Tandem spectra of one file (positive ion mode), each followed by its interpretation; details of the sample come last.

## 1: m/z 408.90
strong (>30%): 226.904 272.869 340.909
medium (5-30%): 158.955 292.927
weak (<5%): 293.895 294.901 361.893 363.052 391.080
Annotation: Reads as inorganic or metal-containing ion. (p = 0.65). It comes off at 43.9 min.

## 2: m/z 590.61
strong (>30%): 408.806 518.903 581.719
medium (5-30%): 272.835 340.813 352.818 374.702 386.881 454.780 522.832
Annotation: Reads as inorganic or metal-containing ion. (p = 0.65). It comes off at 43.9 min.

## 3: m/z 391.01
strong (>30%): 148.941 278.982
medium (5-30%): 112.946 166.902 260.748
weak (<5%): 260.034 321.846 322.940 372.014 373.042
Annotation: Reads as inorganic or metal-containing ion. (p = 0.65). It comes off at 44.0 min.

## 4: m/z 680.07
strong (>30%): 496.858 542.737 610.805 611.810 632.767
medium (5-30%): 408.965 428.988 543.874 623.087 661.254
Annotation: Reads as inorganic or metal-containing ion. (p = 0.65). It comes off at 44.0 min.

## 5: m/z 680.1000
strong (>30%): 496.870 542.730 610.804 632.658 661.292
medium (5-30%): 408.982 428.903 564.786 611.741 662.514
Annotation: Reads as inorganic or metal-containing ion. (p = 0.65). It comes off at 44.2 min.

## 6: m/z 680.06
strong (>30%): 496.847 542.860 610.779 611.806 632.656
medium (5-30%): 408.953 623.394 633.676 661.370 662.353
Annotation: Reads as inorganic or metal-containing ion. (p = 0.65). It comes off at 44.4 min.

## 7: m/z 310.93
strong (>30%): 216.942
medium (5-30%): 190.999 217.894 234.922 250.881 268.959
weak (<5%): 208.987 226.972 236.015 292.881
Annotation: Reads as inorganic or metal-containing ion. (p = 0.65). It comes off at 44.5 min.

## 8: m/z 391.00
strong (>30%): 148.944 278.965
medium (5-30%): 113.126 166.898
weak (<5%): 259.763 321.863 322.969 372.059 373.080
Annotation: Reads as inorganic or metal-containing ion. (p = 0.65). It comes off at 44.5 min.

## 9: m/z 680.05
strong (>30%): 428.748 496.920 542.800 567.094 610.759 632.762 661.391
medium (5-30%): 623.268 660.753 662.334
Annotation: Reads as inorganic or metal-containing ion. (p = 0.65). It comes off at 44.6 min.

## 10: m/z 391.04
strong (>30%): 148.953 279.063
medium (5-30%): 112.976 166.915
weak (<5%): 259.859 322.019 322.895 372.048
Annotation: Reads as inorganic or metal-containing ion. (p = 0.65). It comes off at 44.6 min.

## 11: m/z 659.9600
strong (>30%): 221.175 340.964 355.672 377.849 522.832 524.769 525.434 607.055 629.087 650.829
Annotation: Reads as inorganic or metal-containing ion. (p = 0.65). It comes off at 44.7 min.

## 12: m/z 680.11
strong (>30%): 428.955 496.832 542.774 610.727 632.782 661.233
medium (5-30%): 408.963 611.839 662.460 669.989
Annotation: Reads as inorganic or metal-containing ion. (p = 0.65). It comes off at 44.7 min.

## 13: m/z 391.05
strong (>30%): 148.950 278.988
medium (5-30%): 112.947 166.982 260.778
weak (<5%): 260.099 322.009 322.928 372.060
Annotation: Reads as inorganic or metal-containing ion. (p = 0.65). It comes off at 44.8 min.

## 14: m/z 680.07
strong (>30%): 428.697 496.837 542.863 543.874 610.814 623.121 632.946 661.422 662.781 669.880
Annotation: Reads as inorganic or metal-containing ion. (p = 0.65). It comes off at 44.9 min.

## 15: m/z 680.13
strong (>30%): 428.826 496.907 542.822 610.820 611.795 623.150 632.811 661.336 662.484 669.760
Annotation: Reads as inorganic or metal-containing ion. (p = 0.65). It comes off at 45.0 min.

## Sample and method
Study organism: Uncultured marine microbial community
Mass spectrometer: LTQ
Extract: intact polar lipids
Method: positive ionization, LTQ
Material: marine particulate organic matter
Setting: water column depth 140 m
Title: Intact Polar Lipids from Marine Particulate Org Surface
